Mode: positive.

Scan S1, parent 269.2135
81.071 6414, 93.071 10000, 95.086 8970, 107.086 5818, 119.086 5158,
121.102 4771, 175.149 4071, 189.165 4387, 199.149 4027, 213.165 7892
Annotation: Best ion formula, uncertain: C16H29O3+. The spectrum may be mixed. RT = 13.0 min CE 25.
Annotated peaks: 81.071: C6H9+; 93.071: C7H9+; 95.086: C7H11+; 107.086: C8H11+; 119.086: C9H11+; 121.102: C9H13+; 175.149: C13H19+ (C3H10O3 lost); 189.165: C14H21+ (C2H8O3 lost); 199.149: C15H19+ (CH10O3 lost)

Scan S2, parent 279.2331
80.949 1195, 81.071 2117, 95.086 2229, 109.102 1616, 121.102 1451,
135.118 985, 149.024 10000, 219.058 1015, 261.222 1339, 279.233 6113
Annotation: The ion is C18H31O2+. The spectrum may be mixed. RT = 12.9 min CE 25.

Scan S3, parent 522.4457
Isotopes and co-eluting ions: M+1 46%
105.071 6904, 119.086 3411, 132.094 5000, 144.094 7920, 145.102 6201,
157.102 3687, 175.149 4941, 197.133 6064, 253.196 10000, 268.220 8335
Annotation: Small ions: 157.102 C12H13+, 145.102 C11H13+, 119.086 C9H11+, 105.071 C8H9+. No formula scored well. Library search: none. RT = 12.9 min CE 25.

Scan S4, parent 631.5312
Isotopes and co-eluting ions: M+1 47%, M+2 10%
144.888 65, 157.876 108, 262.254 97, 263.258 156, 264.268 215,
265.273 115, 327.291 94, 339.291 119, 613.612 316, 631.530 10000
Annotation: Best ion formula, uncertain: C38H72NaO5+. Another ion of the same compound would help confirm this. RT = 13.0 min CE 25.

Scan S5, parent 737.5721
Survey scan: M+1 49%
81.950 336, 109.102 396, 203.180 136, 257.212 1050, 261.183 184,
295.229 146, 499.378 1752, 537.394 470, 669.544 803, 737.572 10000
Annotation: Best ion formula, uncertain: C45H78NaO6+. RT = 13.0 min CE 25.
Annotated peaks: 109.102: C8H13+; 295.229: C18H31O3+; 499.378: C30H52NaO4+; 537.394: C33H54NaO4+; 737.572: C45H78NaO6+ precursor

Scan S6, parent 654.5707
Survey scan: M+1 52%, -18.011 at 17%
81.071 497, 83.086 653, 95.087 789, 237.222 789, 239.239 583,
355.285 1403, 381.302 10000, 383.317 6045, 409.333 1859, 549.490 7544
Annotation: Best ion formula, uncertain: C39H76NO6+. RT = 13.0 min CE 25.
Annotated peaks: 81.071: C6H9+; 83.086: C6H11+; 95.087: C7H11+; 239.239: C16H31O+; 381.302: C23H41O4+; 383.317: C23H43O4+; 409.333: C25H45O4+

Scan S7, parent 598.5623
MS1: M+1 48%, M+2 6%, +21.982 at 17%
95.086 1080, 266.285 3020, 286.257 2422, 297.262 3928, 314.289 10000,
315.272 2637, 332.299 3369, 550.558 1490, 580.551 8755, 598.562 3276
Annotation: Small ions: 95.086 C7H11+. No formula scored well. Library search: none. RT = 12.9 min CE 25.

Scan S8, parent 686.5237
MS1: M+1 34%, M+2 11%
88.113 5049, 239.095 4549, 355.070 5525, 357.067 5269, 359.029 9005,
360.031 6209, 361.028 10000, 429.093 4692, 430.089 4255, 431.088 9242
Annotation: Small ions: 88.113 C5H14N+. No formula scored well. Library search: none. RT = 12.9 min CE 25.

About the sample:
MS platform: Thermo Q Exactive Plus Orbitrap
Run type: pooled QC
Method: positive mode, reversed phase C18
This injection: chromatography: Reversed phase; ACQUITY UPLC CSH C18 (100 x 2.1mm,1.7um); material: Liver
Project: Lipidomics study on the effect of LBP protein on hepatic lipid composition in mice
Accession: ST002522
